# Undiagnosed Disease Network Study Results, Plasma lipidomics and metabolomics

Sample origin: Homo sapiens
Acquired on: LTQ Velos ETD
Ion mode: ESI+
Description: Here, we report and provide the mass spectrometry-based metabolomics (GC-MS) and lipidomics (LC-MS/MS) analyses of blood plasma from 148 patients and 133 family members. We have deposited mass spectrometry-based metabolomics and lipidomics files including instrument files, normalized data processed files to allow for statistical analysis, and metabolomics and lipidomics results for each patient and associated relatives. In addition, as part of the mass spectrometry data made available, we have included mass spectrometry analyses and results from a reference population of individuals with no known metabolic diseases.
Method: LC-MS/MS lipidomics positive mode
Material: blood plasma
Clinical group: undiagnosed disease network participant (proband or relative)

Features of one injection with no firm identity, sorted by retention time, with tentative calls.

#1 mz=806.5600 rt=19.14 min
[623.500, 100]
[747.493, 65] = C41H73NaO8P+
[146.982, 52] = C2H5NaO4P+
[806.566, 40] = C44H82NNaO8P+ precursor
[601.519, 29] = C39H69O4+
[184.073, 14]
[465.237, 3]
Assignment: Tentative composition C44H82NNaO8P+. Likely class: Glycerophospholipids. A better scan would help confirm this.

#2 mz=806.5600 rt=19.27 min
[623.500, 100]
[146.982, 59] = C2H5NaO4P+
[747.493, 53] = C41H73NaO8P+
[601.519, 31] = C39H69O4+
[806.566, 29] = C44H82NNaO8P+ precursor
[184.073, 17]
[465.237, 3]
Assignment: Tentative composition C44H82NNaO8P+. Likely class: Glycerophospholipids. A better scan would help confirm this.

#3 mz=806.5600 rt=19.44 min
[623.500, 100]
[747.493, 51] = C41H73NaO8P+
[146.982, 51] = C2H5NaO4P+
[601.519, 28] = C39H69O4+
[806.566, 27] = C44H82NNaO8P+ precursor
[184.073, 8]
Assignment: Tentative composition C44H82NNaO8P+. A better scan would help confirm this.

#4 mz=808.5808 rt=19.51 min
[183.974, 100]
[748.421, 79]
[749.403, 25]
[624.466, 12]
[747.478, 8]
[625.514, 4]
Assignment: Tentative composition C46H83NO8P+. A better scan would help confirm this. Some main peaks are unassigned, so the spectrum may be mixed.

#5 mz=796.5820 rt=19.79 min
[183.964, 100] = C2H3NO7P+
[753.387, 23]
[655.452, 11]
[736.408, 10]
[737.391, 6]
[184.959, 3]
Assignment: Tentative composition C45H83NO8P+.

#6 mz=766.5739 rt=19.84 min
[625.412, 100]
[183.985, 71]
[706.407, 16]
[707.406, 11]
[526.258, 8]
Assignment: Tentative composition C44H81NO7P+. A better scan would help confirm this.

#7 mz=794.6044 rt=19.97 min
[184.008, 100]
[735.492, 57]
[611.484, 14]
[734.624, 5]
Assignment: Composition C46H85NO7P+; not identified further. Likely class: Glycerophospholipids. A better scan would help confirm this.

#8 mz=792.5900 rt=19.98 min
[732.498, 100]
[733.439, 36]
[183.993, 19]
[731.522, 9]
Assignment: Tentative composition C46H83NO7P+. A better scan would help confirm this. Some main peaks are unassigned, so the spectrum may be mixed.

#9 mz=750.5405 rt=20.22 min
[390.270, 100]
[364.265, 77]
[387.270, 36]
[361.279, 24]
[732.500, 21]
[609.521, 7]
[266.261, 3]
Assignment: Composition C43H77NO7P+; not identified further. A better scan would help confirm this.

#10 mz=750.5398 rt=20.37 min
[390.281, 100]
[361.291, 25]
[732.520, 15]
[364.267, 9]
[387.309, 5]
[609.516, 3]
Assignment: Tentative composition C43H77NO7P+. A better scan would help confirm this.

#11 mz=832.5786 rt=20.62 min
[649.516, 100]
[146.982, 45] = C2H5NaO4P+
[627.534, 16]
[773.508, 15] = C43H75NaO8P+
[341.304, 9] = C21H41O3+
[489.237, 5] = C25H39NaO6P+
[832.582, 4] = C46H84NNaO8P+ precursor
Assignment: A weak lead: PC 38:4, C46H84NO8P, [M+Na]+.

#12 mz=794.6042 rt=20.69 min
[184.040, 100] = C11H6NO2+
[653.562, 31] = C40H78O4P+
[734.537, 20]
[652.584, 8]
[735.538, 7]
Assignment: Probably PC O-38:5, C46H84NO7P, as [M+H]+.

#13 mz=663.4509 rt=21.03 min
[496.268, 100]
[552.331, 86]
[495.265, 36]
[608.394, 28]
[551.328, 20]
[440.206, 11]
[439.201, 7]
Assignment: [M+H]+ of C42H63O4P, probably Tris(2,4-di-tert-butylphenyl)phosphate, CC(C)(C)c1ccc(OP(=O)(Oc2ccc(C(C)(C)C)cc2C(C)(C)C)Oc2ccc(C(C)(C)C)cc2C(C)(C)C)c(C(C)(C)C)c1.

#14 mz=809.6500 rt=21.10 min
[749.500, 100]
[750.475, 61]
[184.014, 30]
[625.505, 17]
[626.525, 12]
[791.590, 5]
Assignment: Tentative composition C47H90N2O6P+. A better scan would help confirm this. Some main peaks are unassigned, so the spectrum may be mixed.

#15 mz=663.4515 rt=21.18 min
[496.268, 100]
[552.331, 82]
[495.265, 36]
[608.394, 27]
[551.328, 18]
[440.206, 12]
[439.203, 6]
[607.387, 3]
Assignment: [M+H]+ of C42H63O4P, probably Tris(2,4-di-tert-butylphenyl)phosphate, CC(C)(C)c1ccc(OP(=O)(Oc2ccc(C(C)(C)C)cc2C(C)(C)C)Oc2ccc(C(C)(C)C)cc2C(C)(C)C)c(C(C)(C)C)c1.

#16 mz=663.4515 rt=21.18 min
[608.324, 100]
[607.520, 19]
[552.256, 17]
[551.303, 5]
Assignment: Composition C42H64O4P+; not identified further. A better scan would help confirm this. Some main peaks are unassigned, so the spectrum may be mixed.
